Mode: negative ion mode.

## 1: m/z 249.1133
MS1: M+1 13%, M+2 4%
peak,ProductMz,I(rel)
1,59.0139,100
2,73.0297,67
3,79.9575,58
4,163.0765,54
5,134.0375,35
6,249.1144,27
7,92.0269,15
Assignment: C14H17O4-; most likely C14H18O4 as [M-H]-. No structure assigned. Confidence 0.74. RT 91 s. Collision energy 77.
Peaks: 59.0139 C2H3O2-; 73.0297 C3H5O2-; 92.0269 C6H4O-•; 134.0375 C8H6O2-•; 163.0765 C10H11O2- loss of C4H6O2; 249.1144 C14H17O4- precursor

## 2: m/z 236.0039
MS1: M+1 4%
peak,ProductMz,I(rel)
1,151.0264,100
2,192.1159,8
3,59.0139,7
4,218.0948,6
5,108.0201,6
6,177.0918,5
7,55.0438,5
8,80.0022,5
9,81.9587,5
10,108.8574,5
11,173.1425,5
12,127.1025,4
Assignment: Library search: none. No confident formula. RT 229 s. Collision energy 77.

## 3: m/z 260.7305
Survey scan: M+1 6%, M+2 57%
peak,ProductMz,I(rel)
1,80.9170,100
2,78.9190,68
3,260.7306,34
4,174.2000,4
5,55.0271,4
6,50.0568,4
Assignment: Reads as inorganic or metal-containing ion. Confidence 0.65. RT 370 s. Collision energy 77.

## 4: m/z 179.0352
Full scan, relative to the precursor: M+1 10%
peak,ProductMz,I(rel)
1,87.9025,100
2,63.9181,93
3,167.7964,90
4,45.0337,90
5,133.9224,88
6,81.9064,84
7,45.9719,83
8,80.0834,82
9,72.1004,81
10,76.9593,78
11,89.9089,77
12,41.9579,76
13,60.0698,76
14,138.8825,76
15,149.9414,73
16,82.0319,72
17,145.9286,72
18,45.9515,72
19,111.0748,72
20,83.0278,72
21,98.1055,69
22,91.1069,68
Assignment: Ion formula probably C9H7O4-. Much of the strong signal is not assigned to this ion. RT 222 s. Collision energy 77.

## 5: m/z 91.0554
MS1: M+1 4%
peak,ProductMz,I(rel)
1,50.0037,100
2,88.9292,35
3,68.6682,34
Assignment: The ion is C7H7-. Possibly formed in the source. RT 101 s. Collision energy 77.

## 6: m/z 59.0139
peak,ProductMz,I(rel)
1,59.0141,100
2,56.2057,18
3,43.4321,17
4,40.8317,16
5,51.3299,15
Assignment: Ion formula probably C2H3O2-. Possibly formed in the source. RT 360 s. Collision energy 77.

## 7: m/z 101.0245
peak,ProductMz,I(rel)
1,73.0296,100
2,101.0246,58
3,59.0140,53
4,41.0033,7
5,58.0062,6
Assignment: C4H5O3-; most likely C4H6O3 as [M-H]-. No structure assigned. Confidence 0.87. The spectrum may be mixed. RT 98 s. Collision energy 77.
Peaks: 41.0033 C2HO- loss of C2H4O2; 59.0140 C2H3O2- loss of C2H2O; 73.0296 C3H5O2- loss of CO; 101.0246 C4H5O3- precursor

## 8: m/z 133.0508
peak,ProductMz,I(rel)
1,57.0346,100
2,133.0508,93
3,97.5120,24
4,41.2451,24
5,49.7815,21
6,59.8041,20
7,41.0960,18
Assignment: The ion is C5H9O4-. This scan alone may not settle the call. The spectrum may be mixed. RT 363 s. Collision energy 77.

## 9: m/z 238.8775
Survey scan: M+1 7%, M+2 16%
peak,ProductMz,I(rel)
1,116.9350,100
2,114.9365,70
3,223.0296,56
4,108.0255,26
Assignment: Reads as inorganic or metal-containing ion. Confidence 0.80. RT 97 s. Collision energy 77.

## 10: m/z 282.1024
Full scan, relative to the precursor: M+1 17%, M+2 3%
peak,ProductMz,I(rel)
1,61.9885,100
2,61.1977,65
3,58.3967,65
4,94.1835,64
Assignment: Ion formula probably C9H17N2O8-. The selected precursor is its M+1 isotope peak. RT 380 s. Collision energy 77.

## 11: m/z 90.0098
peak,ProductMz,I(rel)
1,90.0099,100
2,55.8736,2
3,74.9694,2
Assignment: Ion formula probably C4N3-. This scan alone may not settle the call. RT 94 s. Collision energy 77.

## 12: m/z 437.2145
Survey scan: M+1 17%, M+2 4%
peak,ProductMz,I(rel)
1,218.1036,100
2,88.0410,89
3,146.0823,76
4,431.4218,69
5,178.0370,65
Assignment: Ion formula probably C18H33N2O10-. Confidence 0.89. RT 379 s. Collision energy 77.
Peaks: 88.0410 C3H6NO2-; 146.0823 C6H12NO3-; 218.1036 C9H16NO5-

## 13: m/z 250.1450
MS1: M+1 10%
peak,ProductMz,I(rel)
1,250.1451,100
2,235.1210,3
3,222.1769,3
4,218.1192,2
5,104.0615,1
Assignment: Ion formula probably C14H20NO3-. Confidence 0.80. RT 43 s. Collision energy 77.
Peaks: 218.1192 C13H16NO2- loss of CH4O; 235.1210 C13H17NO3-•; 250.1451 C14H20NO3- precursor

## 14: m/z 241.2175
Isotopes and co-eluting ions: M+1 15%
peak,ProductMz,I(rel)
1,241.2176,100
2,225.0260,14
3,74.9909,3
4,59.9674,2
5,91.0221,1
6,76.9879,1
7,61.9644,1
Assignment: Ion formula probably C15H29O2-. RT 45 s. Collision energy 77.

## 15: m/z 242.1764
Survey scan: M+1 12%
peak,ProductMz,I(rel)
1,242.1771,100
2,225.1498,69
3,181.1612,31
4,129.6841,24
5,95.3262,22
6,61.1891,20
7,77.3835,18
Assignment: C13H24NO3-; most likely C13H25NO3 as [M-H]-. No structure assigned. RT 68 s. Collision energy 77.

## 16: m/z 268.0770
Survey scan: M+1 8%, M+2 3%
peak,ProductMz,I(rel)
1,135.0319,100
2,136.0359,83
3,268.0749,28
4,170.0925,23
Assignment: [M-H]- of C10H12N4O5; a weak lead is Inosine, O=c1nc[nH]c2c1ncn2C1OC(CO)C(O)C1O or something close to it. The selected precursor is its M+1 isotope peak. Confidence 0.61. RT 259 s. Collision energy 77.

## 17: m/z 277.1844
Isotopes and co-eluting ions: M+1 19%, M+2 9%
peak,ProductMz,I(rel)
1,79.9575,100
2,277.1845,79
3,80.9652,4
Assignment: C14H29O3S-; most likely C14H30O3S as [M-H]-. No structure assigned. Likely class: Organic sulfonic acids and derivatives. Confidence 0.98. RT 47 s. Collision energy 77.
Possible structures for C14H30O3S [M-H]- (probability): tetradecane-1-sulfonic acid, CCCCCCCCCCCCCCS(=O)(=O)O (46%); tetradecane-6-sulfonic acid, CCCCCCCCC(CCCCC)S(=O)(=O)O (3%); tetradecane-5-sulfonic acid, CCCCCCCCCC(CCCC)S(=O)(=O)O (3%); not listed (48%)

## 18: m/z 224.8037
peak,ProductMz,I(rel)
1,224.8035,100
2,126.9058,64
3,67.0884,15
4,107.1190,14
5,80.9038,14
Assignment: Reads as inorganic or metal-containing ion. Confidence 0.65. RT 262 s. Collision energy 77.

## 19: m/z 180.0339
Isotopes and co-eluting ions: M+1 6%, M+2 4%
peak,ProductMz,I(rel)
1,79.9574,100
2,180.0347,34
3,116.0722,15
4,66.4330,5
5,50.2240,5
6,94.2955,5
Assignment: C5H10NO4S-; most likely C5H11NO4S as [M-H]-. No structure assigned. Confidence 0.99. RT 105 s. Collision energy 77.
Peaks: 116.0722 C5H10NO2- loss of O2S; 180.0347 C5H10NO4S- precursor
Possible structures for C5H11NO4S [M-H]- (probability): CC(C)C(N)C(=O)S(=O)(=O)O (in silico) (14%); diethylamino(oxo)methanesulfonic acid, CCN(CC)C(=O)S(=O)(=O)O (13%); Acamprosate, CC(=O)NCCCS(=O)(=O)O (4%); not listed (69%)

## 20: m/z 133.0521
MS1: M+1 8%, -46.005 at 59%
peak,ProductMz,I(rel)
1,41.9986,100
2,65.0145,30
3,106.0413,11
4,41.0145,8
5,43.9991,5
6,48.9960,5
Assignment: The ion is C6H5N4-. This scan alone may not settle the call. RT 94 s. Collision energy 77.

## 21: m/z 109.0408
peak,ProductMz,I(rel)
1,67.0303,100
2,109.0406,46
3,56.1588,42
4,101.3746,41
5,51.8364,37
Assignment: The ion is C5H5N2O-. This scan alone may not settle the call. RT 116 s. Collision energy 77.

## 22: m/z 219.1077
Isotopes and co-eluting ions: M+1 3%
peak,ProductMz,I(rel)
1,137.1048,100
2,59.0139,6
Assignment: Ion formula probably C9H16NO5-. The selected precursor is its M+1 isotope peak. RT 338 s. Collision energy 77.

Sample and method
Source: Escherichia coli
Instrument: Thermo Orbitrap Exploris 240
This injection: treatment: untreated growth control; material: bacterial cell pellet; strain: clinical isolate; time: 2 h; sample source: E coli bacteria medium supernatant; timepoint: 2h
Dataset: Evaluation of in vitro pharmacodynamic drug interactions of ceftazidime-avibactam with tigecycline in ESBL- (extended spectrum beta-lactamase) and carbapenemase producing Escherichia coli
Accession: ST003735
